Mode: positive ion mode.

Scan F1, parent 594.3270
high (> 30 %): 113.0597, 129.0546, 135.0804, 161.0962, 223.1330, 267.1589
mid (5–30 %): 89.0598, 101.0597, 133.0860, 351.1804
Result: Ion C31H48NO10+, likely [M+NH4]+ of C31H44O10; structure open. Likely class: Benzene and substituted derivatives. Elutes at 270 s.
Fragment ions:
- 89.0598 C4H9O2+
- 101.0597 C5H9O2+
- 113.0597 C6H9O2+
- 129.0546 C6H9O3+
- 133.0860 C6H13O3+
- 135.0804 C9H11O+
- 161.0962 C11H13O+
- 223.1330 C13H19O3+
- 267.1589 C15H23O4+
- 351.1804 C19H27O6+

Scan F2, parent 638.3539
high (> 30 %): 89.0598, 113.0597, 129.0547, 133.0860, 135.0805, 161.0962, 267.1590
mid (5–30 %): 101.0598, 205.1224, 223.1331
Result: Best ion formula, uncertain: C33H52NO11+. Another ion of the same compound would help confirm this. Elutes at 271 s.
Fragment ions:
- 89.0598 C4H9O2+
- 101.0598 C5H9O2+
- 113.0597 C6H9O2+
- 129.0547 C6H9O3+
- 133.0860 C6H13O3+
- 135.0805 C9H11O+
- 161.0962 C11H13O+
- 205.1224 C13H17O2+
- 223.1331 C13H19O3+
- 267.1590 C15H23O4+

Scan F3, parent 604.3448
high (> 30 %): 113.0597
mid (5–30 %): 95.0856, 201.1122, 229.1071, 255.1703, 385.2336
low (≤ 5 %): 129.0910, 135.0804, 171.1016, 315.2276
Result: Fragments with one fitting formula: 95.0856 C7H11+. Ranked ion formulas (unconfirmed): C29H54N3O6S2+ (score 0.09, explains 98%). Elutes at 275 s.

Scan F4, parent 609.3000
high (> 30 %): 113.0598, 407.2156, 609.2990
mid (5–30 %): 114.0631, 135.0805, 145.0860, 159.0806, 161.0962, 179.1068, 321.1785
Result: Fragments with one fitting formula: 145.0860 C7H13O3+, 135.0805 C9H11O+, 113.0598 C6H9O2+. Elutes at 275 s.

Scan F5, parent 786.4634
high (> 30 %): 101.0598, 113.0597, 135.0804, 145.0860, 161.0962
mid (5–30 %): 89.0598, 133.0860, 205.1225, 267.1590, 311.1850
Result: Fragments with one fitting formula: 145.0860 C7H13O3+, 133.0860 C6H13O3+, 113.0597 C6H9O2+, 101.0598 C5H9O2+, 89.0598 C4H9O2+. Elutes at 278 s.

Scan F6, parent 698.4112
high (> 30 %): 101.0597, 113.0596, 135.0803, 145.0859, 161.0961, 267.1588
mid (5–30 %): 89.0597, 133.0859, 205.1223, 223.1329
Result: Best ion formula, uncertain: C36H60NO12+. Elutes at 279 s.
Fragment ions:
- 89.0597 C4H9O2+
- 101.0597 C5H9O2+
- 113.0596 C6H9O2+
- 133.0859 C6H13O3+
- 135.0803 C9H11O+
- 145.0859 C7H13O3+
- 161.0961 C11H13O+
- 205.1223 C13H17O2+
- 223.1329 C13H19O3+
- 267.1588 C15H23O4+
Possible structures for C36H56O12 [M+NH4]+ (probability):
- COC1CC(OC2CCC3(C)C(CCC4C3CCC3(C)C(C5=CC(=O)OC5)CCC43O)C2)OC(C)C1OC1OC(CO)C(O)C(O)C1O (29%)
- none of these (71%)

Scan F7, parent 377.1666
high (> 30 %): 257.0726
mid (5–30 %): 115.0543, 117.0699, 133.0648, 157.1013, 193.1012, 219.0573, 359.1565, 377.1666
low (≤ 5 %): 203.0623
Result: Best ion formula, uncertain: C24H26O2P+. Elutes at 279 s.
Fragment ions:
- 219.0573 C12H12O2P+
- 257.0726 C15H14O2P+
- 377.1666 C24H26O2P+ (precursor)

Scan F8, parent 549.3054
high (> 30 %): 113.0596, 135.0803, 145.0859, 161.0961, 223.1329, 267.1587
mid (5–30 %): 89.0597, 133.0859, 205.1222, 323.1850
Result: Ion C30H45O9+, likely [M+H]+ of C30H44O9; structure open. Likely class: Steroids and steroid derivatives. Elutes at 283 s.
Fragment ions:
- 89.0597 C4H9O2+
- 113.0596 C6H9O2+
- 133.0859 C6H13O3+
- 135.0803 C9H11O+
- 145.0859 C7H13O3+
- 161.0961 C11H13O+
- 205.1222 C13H17O2+
- 223.1329 C13H19O3+
- 267.1587 C15H23O4+
- 323.1850 C18H27O5+
Possible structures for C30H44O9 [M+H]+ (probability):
- Cymarin, COC1CC(OC2CCC3(C=O)C4CCC5(C)C(C6=CC(=O)OC6)CCC5(O)C4CCC3(O)C2)OC(C)C1O (11%)
- none of these (89%)

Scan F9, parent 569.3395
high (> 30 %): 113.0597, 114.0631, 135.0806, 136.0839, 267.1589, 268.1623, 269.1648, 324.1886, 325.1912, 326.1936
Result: Fragments with one fitting formula: 135.0806 C9H11O+. Elutes at 284 s.

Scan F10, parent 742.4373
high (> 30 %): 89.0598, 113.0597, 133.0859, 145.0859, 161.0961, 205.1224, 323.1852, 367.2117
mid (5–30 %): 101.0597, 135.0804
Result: Ion C38H64NO13+, likely [M+NH4]+ of C38H60O13; structure open. Elutes at 284 s.
Fragment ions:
- 89.0598 C4H9O2+
- 101.0597 C5H9O2+
- 113.0597 C6H9O2+
- 133.0859 C6H13O3+
- 135.0804 C9H11O+
- 145.0859 C7H13O3+
- 161.0961 C11H13O+
- 205.1224 C13H17O2+
- 323.1852 C18H27O5+
- 367.2117 C20H31O6+

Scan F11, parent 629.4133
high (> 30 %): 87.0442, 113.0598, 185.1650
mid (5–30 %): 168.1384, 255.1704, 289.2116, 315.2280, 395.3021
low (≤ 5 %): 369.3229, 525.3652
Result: Fragments with one fitting formula: 113.0598 C6H9O2+, 87.0442 C4H7O2+. Ranked ion formulas (unconfirmed): C31H57N4O9+ (score 0.10, explains 98%). Elutes at 291 s.

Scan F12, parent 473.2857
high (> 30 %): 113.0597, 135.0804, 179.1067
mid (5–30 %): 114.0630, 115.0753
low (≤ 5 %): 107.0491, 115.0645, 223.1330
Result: Best ion formula, uncertain: C23H41N2O8+. Likely class: Carboxylic acids and derivatives. Another ion of the same compound would help confirm this. Elutes at 293 s.
Fragment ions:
- 107.0491 C7H7O+
- 113.0597 C6H9O2+
- 115.0753 C6H11O2+
- 135.0804 C9H11O+
- 179.1067 C11H15O2+

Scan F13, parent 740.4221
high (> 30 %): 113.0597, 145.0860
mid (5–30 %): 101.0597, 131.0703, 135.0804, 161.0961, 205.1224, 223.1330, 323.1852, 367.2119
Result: Best ion formula, uncertain: C38H62NO13+. Elutes at 301 s.
Fragment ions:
- 101.0597 C5H9O2+
- 113.0597 C6H9O2+
- 131.0703 C6H11O3+
- 135.0804 C9H11O+
- 145.0860 C7H13O3+
- 161.0961 C11H13O+
- 205.1224 C13H17O2+
- 223.1330 C13H19O3+
- 323.1852 C18H27O5+
- 367.2119 C20H31O6+

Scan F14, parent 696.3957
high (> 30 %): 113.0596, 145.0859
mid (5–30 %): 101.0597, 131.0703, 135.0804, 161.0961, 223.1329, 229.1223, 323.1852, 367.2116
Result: Ion C36H58NO12+, likely [M+NH4]+ of C36H54O12; structure open. Elutes at 302 s.
Fragment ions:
- 101.0597 C5H9O2+
- 113.0596 C6H9O2+
- 131.0703 C6H11O3+
- 135.0804 C9H11O+
- 145.0859 C7H13O3+
- 161.0961 C11H13O+
- 223.1329 C13H19O3+
- 229.1223 C15H17O2+
- 323.1852 C18H27O5+
- 367.2116 C20H31O6+

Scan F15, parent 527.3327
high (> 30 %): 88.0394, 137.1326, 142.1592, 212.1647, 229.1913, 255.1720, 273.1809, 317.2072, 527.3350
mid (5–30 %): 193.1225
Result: Fragments with one fitting formula: 142.1592 C9H20N+, 137.1326 C10H17+, 88.0394 C3H6NO2+. Elutes at 303 s.

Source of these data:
Organism: Homo sapiens
MS platform: Q Exactive
Study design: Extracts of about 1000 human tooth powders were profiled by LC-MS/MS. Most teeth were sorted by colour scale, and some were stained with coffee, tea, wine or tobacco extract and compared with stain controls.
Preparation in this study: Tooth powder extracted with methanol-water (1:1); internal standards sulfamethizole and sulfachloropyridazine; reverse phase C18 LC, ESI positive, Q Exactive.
Material: tooth powder
Clinical group: no disease reported
Method: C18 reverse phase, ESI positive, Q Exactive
Extract: methanol-water (1:1)
Project: phase2 1000 teeth
